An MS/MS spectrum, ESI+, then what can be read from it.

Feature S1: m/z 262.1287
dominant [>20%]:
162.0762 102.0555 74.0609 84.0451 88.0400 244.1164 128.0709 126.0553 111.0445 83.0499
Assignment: Likely formula C11H19NO6 ([M+H]+, ion C11H20NO6+). Estimated probability 0.86. Eluted at 113 s.
Assigned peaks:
74.0609 C3H8NO+
83.0499 C5H7O+
84.0451 C4H6NO+
88.0400 C3H6NO2+
102.0555 C4H8NO2+
111.0445 C6H7O2+
126.0553 C6H8NO2+
128.0709 C6H10NO2+
162.0762 C6H12NO4+

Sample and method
Source given for the study: environmental samples
Preparation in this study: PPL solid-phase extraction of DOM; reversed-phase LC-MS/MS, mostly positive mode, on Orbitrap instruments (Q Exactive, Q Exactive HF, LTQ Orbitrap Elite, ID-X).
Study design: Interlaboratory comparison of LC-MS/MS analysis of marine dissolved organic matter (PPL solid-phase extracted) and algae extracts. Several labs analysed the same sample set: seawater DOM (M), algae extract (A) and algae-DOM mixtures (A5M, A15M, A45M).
Material: marine dissolved organic matter, PPL extract
Extract: PPL solid-phase extraction
Method: laboratory 12
Data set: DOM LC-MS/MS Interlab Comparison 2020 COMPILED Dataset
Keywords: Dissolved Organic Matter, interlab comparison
